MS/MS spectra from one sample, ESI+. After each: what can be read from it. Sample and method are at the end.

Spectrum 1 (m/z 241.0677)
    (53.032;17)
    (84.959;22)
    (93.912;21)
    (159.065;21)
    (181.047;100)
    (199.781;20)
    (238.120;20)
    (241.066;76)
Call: Mass differences fit C2H4O2 to 181.047. Tentatively triacetin, CC(=O)OCC(COC(C)=O)OC(C)=O (C9H14O6, [M+Na]+). This scan alone may not settle the call. Eluted at 97 s.
Structure candidates for C9H14O6 [M+Na]+, most likely first: triacetin, CC(=O)OCC(COC(C)=O)OC(C)=O 52%; dimethyl 3-acetyloxypentanedioate, COC(=O)CC(CC(=O)OC)OC(C)=O 4%; none of these 44%

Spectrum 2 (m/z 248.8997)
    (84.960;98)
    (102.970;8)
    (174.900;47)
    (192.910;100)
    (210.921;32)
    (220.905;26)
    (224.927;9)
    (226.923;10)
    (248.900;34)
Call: Likely inorganic or metal-containing ion. Eluted at 98 s.

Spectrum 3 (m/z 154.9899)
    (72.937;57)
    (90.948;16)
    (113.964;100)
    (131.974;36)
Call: Likely inorganic or metal-containing ion. Eluted at 98 s.

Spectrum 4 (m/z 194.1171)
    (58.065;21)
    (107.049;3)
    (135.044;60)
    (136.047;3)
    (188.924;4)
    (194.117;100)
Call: Mass differences fit C3H9N to 135.044. Tentatively (4-carboxyphenyl)methyl-trimethylazanium, C[N+](C)(C)Cc1ccc(C(=O)O)cc1 (C11H16NO2, [M]+). Eluted at 99 s.
Structure candidates for C11H16NO2 [M]+, most likely first: (4-carboxyphenyl)methyl-trimethylazanium, C[N+](C)(C)Cc1ccc(C(=O)O)cc1 58%; (3-carboxyphenyl)methyl-trimethylazanium, C[N+](C)(C)Cc1cccc(C(=O)O)c1 6%; none of these 36%

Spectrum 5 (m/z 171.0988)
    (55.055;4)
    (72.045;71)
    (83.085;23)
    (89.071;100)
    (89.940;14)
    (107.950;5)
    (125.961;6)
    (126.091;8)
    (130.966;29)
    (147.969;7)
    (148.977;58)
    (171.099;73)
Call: Fragments with one fitting formula: 126.091 C7H12NO+. No confident formula. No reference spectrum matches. Eluted at 101 s.

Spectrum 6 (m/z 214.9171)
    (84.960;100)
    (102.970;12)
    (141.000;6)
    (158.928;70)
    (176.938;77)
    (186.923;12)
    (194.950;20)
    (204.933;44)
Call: Likely inorganic or metal-containing ion. Eluted at 103 s.

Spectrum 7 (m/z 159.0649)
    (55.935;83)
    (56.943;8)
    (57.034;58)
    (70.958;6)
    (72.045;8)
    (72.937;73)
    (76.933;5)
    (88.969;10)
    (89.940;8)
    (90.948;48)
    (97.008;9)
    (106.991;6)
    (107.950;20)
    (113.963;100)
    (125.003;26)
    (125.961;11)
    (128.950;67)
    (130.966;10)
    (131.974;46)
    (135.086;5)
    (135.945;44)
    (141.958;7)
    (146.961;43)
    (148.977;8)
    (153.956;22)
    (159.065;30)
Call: Ion formula probably C7H11O4+. This scan alone may not settle the call. Much of the strong signal is not assigned to this ion. Eluted at 105 s.

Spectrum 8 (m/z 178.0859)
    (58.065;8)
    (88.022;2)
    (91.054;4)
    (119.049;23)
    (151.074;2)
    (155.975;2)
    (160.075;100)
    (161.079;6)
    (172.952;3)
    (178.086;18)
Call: Mass differences fit H2O to 160.075. Likely 5-Hydroxytryptophol, OCCc1c[nH]c2ccc(O)cc12 (C10H11NO2, [M+H]+). Eluted at 115 s.
Structure candidates for C10H11NO2 [M+H]+, most likely first: 5-Hydroxytryptophol, OCCc1c[nH]c2ccc(O)cc12 74%; none of these 26%

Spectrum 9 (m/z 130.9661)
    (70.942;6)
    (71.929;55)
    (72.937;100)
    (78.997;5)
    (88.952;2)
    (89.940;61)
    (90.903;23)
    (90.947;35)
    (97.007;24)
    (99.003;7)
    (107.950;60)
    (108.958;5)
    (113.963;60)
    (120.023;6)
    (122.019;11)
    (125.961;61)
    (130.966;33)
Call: Likely iron adduct ion: FeC2H5NO2+. Eluted at 116 s.

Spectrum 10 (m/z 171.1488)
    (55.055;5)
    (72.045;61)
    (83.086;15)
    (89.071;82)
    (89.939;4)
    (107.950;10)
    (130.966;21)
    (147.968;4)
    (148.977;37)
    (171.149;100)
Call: Tentatively 3-Cyclohexyl-1,1-dimethylurea, CN(C)C(=O)NC1CCCCC1 (C9H18N2O, [M+H]+). Eluted at 117 s.
Structure candidates for C9H18N2O [M+H]+, most likely first: 3-Cyclohexyl-1,1-dimethylurea, CN(C)C(=O)NC1CCCCC1 59%; none of these 41%

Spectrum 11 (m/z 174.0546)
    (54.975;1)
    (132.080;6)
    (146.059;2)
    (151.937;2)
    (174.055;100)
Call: Mass differences fit CO to 146.059. Ion C10H8NO2+, likely [M+H]+ of C10H7NO2; structure open. Eluted at 119 s.

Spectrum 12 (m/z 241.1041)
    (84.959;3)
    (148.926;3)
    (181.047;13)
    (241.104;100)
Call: Ion formula probably C10H18NaO5+. This scan alone may not settle the call. Eluted at 120 s.

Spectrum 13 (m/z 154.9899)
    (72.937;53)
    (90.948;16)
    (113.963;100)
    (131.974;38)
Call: Likely inorganic or metal-containing ion. Eluted at 129 s.

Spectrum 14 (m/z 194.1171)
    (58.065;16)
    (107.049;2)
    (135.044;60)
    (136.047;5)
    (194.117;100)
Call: Mass differences fit C3H9N to 135.044. Tentatively (4-carboxyphenyl)methyl-trimethylazanium, C[N+](C)(C)Cc1ccc(C(=O)O)cc1 (C11H16NO2, [M]+). Eluted at 130 s.
Structure candidates for C11H16NO2 [M]+, most likely first: (4-carboxyphenyl)methyl-trimethylazanium, C[N+](C)(C)Cc1ccc(C(=O)O)cc1 58%; (3-carboxyphenyl)methyl-trimethylazanium, C[N+](C)(C)Cc1cccc(C(=O)O)c1 6%; none of these 36%

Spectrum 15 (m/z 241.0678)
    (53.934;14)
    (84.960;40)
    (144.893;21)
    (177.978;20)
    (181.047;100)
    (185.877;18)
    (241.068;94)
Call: Mass differences fit C2H4O2 to 181.047. Tentatively triacetin, CC(=O)OCC(COC(C)=O)OC(C)=O (C9H14O6, [M+Na]+). Eluted at 130 s.

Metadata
Organism: Mus musculus
MS platform: Q Exactive
Preparation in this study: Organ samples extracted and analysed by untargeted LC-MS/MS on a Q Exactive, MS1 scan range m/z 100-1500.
Sex: female
Project: ABX 3D Mouse Plates 22-28
